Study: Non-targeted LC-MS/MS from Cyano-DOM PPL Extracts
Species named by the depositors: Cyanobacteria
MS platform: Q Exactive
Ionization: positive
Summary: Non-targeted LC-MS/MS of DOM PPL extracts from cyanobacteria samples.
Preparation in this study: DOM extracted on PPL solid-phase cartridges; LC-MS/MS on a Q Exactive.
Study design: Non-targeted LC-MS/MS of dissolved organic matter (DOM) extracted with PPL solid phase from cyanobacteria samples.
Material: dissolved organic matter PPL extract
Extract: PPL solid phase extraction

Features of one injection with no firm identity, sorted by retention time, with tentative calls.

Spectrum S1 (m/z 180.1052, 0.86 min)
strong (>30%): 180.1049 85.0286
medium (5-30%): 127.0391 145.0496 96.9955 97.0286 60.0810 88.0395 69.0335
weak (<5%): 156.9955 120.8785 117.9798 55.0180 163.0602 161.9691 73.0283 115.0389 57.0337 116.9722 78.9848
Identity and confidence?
Fragments with one fitting formula: 60.0810 C3H10N+.

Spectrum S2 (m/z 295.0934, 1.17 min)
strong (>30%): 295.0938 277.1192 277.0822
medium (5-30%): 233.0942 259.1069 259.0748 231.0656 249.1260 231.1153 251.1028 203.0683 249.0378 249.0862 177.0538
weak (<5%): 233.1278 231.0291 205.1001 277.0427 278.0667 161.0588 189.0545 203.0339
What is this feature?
Neutral losses: NH3 to 278.0667, H2O to 277.0822, CO2 to 251.1028.

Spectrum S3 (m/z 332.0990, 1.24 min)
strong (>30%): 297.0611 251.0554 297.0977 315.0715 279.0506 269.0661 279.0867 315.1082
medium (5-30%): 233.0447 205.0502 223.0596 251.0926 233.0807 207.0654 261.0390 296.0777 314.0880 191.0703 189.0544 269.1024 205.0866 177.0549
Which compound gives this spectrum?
C13H18NO9+; most likely C13H14O9 as [M+NH4]+. No structure assigned. Confidence 0.87.
Annotated peaks: m/z 315.0715 C13H15O9+; m/z 314.0880 C13H16NO8+; m/z 297.0611 C13H13O8+; m/z 296.0777 C13H14NO7+; m/z 279.0506 C13H11O7+; m/z 269.0661 C12H13O7+; m/z 261.0390 C13H9O6+; m/z 251.0554 C12H11O6+; m/z 233.0447 C12H9O5+; m/z 223.0596 C11H11O5+; m/z 207.0654 C11H11O4+; m/z 205.0866 C12H13O3+; m/z 205.0502 C11H9O4+; m/z 191.0703 C11H11O3+; m/z 189.0544 C11H9O3+; m/z 177.0549 C10H9O3+

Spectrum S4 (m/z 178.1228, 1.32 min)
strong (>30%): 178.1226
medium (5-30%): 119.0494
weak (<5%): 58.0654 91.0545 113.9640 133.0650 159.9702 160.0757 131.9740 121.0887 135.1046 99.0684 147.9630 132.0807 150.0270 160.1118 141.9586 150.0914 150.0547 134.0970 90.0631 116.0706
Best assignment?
C11H16NO+; most likely C11H15NO as [M+H]+. No structure assigned. Confidence 0.89.
Annotated peaks: m/z 178.1226 C11H16NO+ precursor; m/z 160.1118 C11H14N+; m/z 150.0914 C9H12NO+; m/z 135.1046 C9H13N+•; m/z 134.0970 C9H12N+; m/z 133.0650 C9H9O+; m/z 132.0807 C9H10N+; m/z 121.0887 C8H11N+•; m/z 119.0494 C8H7O+; m/z 91.0545 C7H7+; m/z 58.0654 C3H8N+

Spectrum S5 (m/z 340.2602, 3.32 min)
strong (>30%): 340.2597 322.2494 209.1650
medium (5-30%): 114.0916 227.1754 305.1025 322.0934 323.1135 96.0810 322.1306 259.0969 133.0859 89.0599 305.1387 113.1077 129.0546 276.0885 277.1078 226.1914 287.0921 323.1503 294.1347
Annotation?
Tentatively O=C1CCCCCNC(=O)CCCCCNC(=O)CCCCCN1 (C18H33N3O3, [M+H]+). Confidence 0.65.
Chance of each structure: O=C1CCCCCNC(=O)CCCCCNC(=O)CCCCCN1 as [M+H]+: 65%; 6-[6-(6-aminohexanoylamino)hexanoylamino]hexanoic acid, NCCCCCC(=O)NCCCCCC(=O)NCCCCCC(=O)O as [M+H-H2O]+: 3%; none of these: 32%
Annotated peaks: m/z 340.2597 C18H34N3O3+ precursor; m/z 322.2494 C18H32N3O2+; m/z 227.1754 C12H23N2O2+; m/z 226.1914 C12H24N3O+; m/z 209.1650 C12H21N2O+; m/z 129.0546 C6H9O3+; m/z 114.0916 C6H12NO+; m/z 113.1077 C6H13N2+; m/z 96.0810 C6H10N+

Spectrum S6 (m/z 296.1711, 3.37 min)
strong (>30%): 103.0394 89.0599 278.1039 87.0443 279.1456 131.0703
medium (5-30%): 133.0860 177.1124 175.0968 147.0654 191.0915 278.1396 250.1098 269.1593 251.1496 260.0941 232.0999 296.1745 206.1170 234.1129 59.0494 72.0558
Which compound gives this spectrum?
Tentatively 1,4,7,10,13,16-hexaoxacyclooctadecan-2-one, O=C1COCCOCCOCCOCCOCCO1 (C12H22O7, [M+NH4]+). Confidence 0.62.
Chance of each structure for C12H22O7 [M+NH4]+: 1,4,7,10,13,16-hexaoxacyclooctadecan-2-one, O=C1COCCOCCOCCOCCOCCO1: 62%; none of these: 38%
Annotated peaks: m/z 279.1456 C12H23O7+; m/z 269.1593 C11H25O7+; m/z 251.1496 C11H23O6+; m/z 206.1170 C12H16NO2+; m/z 191.0915 C8H15O5+; m/z 177.1124 C8H17O4+; m/z 175.0968 C8H15O4+; m/z 147.0654 C6H11O4+; m/z 133.0860 C6H13O3+; m/z 131.0703 C6H11O3+; m/z 103.0394 C4H7O3+; m/z 89.0599 C4H9O2+; m/z 87.0443 C4H7O2+; m/z 59.0494 C3H7O+

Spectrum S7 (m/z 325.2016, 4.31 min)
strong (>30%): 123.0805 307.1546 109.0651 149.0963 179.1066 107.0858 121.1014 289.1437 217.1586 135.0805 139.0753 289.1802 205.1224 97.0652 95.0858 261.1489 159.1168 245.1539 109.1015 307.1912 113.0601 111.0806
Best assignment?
Tentatively Hymeglusin, CC(=CC(=O)O)C=C(C)CC(C)CCCCC1OC(=O)C1CO or a related isomer (C18H28O5, [M+H]+). Confidence 0.51.
Chance of each structure for C18H28O5 [M+H]+: Hymeglusin, CC(=CC(=O)O)C=C(C)CC(C)CCCCC1OC(=O)C1CO: 42%; CC(=CC(=O)O)C=C(C)C(C)CCCCCC1OC(=O)C1CO: 4%; CC1CCC2C3(C)C(C)COC3OC3OC4(C)CCC1C32OO4: 4%; CCC1C(=O)CC(O)C1C=CC(O)CC=CCCCCC(=O)O: 3%; none of these: 47%
Annotated peaks: m/z 307.1912 C18H27O4+; m/z 289.1802 C18H25O3+; m/z 261.1489 C16H21O3+; m/z 245.1539 C16H21O2+; m/z 217.1586 C15H21O+; m/z 205.1224 C13H17O2+; m/z 179.1066 C11H15O2+; m/z 159.1168 C12H15+; m/z 149.0963 C10H13O+; m/z 139.0753 C8H11O2+; m/z 135.0805 C9H11O+; m/z 123.0805 C8H11O+; m/z 121.1014 C9H13+; m/z 113.0601 C6H9O2+; m/z 111.0806 C7H11O+; m/z 109.1015 C8H13+; m/z 109.0651 C7H9O+; m/z 107.0858 C8H11+; m/z 97.0652 C6H9O+; m/z 95.0858 C7H11+

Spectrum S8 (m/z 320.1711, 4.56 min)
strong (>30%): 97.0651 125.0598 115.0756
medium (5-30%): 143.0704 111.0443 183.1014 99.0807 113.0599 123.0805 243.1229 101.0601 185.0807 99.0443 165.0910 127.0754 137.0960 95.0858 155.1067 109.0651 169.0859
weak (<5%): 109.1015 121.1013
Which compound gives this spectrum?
C14H26NO7+; most likely C14H22O7 as [M+NH4]+. No structure assigned. Confidence 0.90.
Annotated peaks: m/z 243.1229 C12H19O5+; m/z 185.0807 C9H13O4+; m/z 183.1014 C10H15O3+; m/z 169.0859 C9H13O3+; m/z 165.0910 C10H13O2+; m/z 155.1067 C9H15O2+; m/z 143.0704 C7H11O3+; m/z 137.0960 C9H13O+; m/z 127.0754 C7H11O2+; m/z 125.0598 C7H9O2+; m/z 123.0805 C8H11O+; m/z 121.1013 C9H13+; m/z 115.0756 C6H11O2+; m/z 113.0599 C6H9O2+; m/z 111.0443 C6H7O2+; m/z 109.1015 C8H13+; m/z 109.0651 C7H9O+; m/z 101.0601 C5H9O2+; m/z 99.0807 C6H11O+; m/z 99.0443 C5H7O2+; m/z 97.0651 C6H9O+; m/z 95.0858 C7H11+

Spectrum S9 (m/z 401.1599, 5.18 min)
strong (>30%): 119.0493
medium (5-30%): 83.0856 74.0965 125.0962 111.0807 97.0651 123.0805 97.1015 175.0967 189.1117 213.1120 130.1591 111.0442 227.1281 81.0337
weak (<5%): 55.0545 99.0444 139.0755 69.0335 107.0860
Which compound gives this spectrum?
C22H25O7+; most likely C22H24O7 as [M+H]+. No structure assigned. Confidence 0.86.
Annotated peaks: m/z 227.1281 C12H19O4+; m/z 213.1120 C11H17O4+; m/z 189.1117 C9H17O4+; m/z 175.0967 C8H15O4+; m/z 139.0755 C8H11O2+; m/z 125.0962 C8H13O+; m/z 123.0805 C8H11O+; m/z 119.0493 C8H7O+; m/z 111.0807 C7H11O+; m/z 111.0442 C6H7O2+; m/z 107.0860 C8H11+; m/z 99.0444 C5H7O2+; m/z 97.1015 C7H13+; m/z 97.0651 C6H9O+; m/z 83.0856 C6H11+; m/z 81.0337 C5H5O+; m/z 69.0335 C4H5O+; m/z 55.0545 C4H7+

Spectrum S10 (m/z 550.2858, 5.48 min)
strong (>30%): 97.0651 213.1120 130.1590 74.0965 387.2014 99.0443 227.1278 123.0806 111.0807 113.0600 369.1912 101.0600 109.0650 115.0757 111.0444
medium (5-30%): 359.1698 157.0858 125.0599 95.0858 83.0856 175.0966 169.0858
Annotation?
Best ion formula, uncertain: C25H44NO12+. Confidence 0.57.
Annotated peaks: m/z 387.2014 C19H31O8+; m/z 369.1912 C19H29O7+; m/z 359.1698 C17H27O8+; m/z 227.1278 C12H19O4+; m/z 213.1120 C11H17O4+; m/z 175.0966 C8H15O4+; m/z 169.0858 C9H13O3+; m/z 157.0858 C8H13O3+; m/z 130.1590 C8H20N+; m/z 125.0599 C7H9O2+; m/z 123.0806 C8H11O+; m/z 115.0757 C6H11O2+; m/z 113.0600 C6H9O2+; m/z 111.0807 C7H11O+; m/z 111.0444 C6H7O2+; m/z 109.0650 C7H9O+; m/z 101.0600 C5H9O2+; m/z 99.0443 C5H7O2+; m/z 97.0651 C6H9O+; m/z 95.0858 C7H11+; m/z 83.0856 C6H11+; m/z 74.0965 C4H12N+

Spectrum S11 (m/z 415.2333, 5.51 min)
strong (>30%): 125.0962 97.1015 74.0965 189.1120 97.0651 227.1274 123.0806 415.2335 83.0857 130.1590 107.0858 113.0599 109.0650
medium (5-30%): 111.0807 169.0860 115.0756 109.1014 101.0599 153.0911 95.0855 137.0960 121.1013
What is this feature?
Best ion formula, uncertain: C21H35O8+. Confidence 0.57.
Annotated peaks: m/z 415.2335 C21H35O8+ precursor; m/z 227.1274 C12H19O4+; m/z 189.1120 C9H17O4+; m/z 169.0860 C9H13O3+; m/z 153.0911 C9H13O2+; m/z 137.0960 C9H13O+; m/z 125.0962 C8H13O+; m/z 123.0806 C8H11O+; m/z 121.1013 C9H13+; m/z 115.0756 C6H11O2+; m/z 113.0599 C6H9O2+; m/z 111.0807 C7H11O+; m/z 109.1014 C8H13+; m/z 109.0650 C7H9O+; m/z 107.0858 C8H11+; m/z 101.0599 C5H9O2+; m/z 97.1015 C7H13+; m/z 97.0651 C6H9O+; m/z 95.0855 C7H11+; m/z 83.0857 C6H11+

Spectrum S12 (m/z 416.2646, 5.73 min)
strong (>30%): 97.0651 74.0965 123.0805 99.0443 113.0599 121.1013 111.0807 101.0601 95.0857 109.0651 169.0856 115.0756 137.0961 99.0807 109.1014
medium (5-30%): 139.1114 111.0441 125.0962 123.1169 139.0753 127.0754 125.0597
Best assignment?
Best ion formula, uncertain: C21H38NO7+. Confidence 0.82.
Annotated peaks: m/z 169.0856 C9H13O3+; m/z 139.1114 C9H15O+; m/z 139.0753 C8H11O2+; m/z 137.0961 C9H13O+; m/z 127.0754 C7H11O2+; m/z 125.0962 C8H13O+; m/z 125.0597 C7H9O2+; m/z 123.1169 C9H15+; m/z 123.0805 C8H11O+; m/z 121.1013 C9H13+; m/z 115.0756 C6H11O2+; m/z 113.0599 C6H9O2+; m/z 111.0807 C7H11O+; m/z 111.0441 C6H7O2+; m/z 109.1014 C8H13+; m/z 109.0651 C7H9O+; m/z 101.0601 C5H9O2+; m/z 99.0807 C6H11O+; m/z 99.0443 C5H7O2+; m/z 97.0651 C6H9O+; m/z 95.0857 C7H11+

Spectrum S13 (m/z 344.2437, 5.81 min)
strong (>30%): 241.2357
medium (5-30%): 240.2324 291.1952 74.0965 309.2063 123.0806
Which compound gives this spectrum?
Ion formula C18H34NO5+; adduct and structure open.

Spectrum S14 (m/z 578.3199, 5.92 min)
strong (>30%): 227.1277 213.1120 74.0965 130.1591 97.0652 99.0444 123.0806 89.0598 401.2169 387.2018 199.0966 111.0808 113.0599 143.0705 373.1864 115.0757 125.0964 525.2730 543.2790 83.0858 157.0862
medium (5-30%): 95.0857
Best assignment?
Formula candidates: C27H48NO12+ (score 0.40, explains 96%). Fragments with one fitting formula: 157.0862 C8H13O3+, 143.0705 C7H11O3+, 130.1591 C8H20N+, 125.0964 C8H13O+, 123.0806 C8H11O+, 115.0757 C6H11O2+, 113.0599 C6H9O2+, 111.0808 C7H11O+, 99.0444 C5H7O2+, 97.0652 C6H9O+, 95.0857 C7H11+, 89.0598 C4H9O2+, 83.0858 C6H11+, 74.0965 C4H12N+. Possible markers: 89.0598 (polyethylene glycol unit).

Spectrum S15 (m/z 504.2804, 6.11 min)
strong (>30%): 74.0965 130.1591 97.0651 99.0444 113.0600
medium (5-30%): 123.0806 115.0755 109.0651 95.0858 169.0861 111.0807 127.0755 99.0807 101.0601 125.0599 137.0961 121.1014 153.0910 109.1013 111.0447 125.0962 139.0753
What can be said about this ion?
Formula candidates: C24H42NO10+ (score 0.72, explains 100%). If C24H42NO10+: fragment formulas: 169.0861 C9H13O3+, 153.0910 C9H13O2+, 139.0753 C8H11O2+, 137.0961 C9H13O+, 127.0755 C7H11O2+, 125.0962 C8H13O+, 125.0599 C7H9O2+, 123.0806 C8H11O+, 121.1014 C9H13+, 115.0755 C6H11O2+, 113.0600 C6H9O2+, 111.0807 C7H11O+, 111.0447 C6H7O2+, 109.1013 C8H13+, 109.0651 C7H9O+, 101.0601 C5H9O2+, 99.0807 C6H11O+, 99.0444 C5H7O2+, 97.0651 C6H9O+, 95.0858 C7H11+.
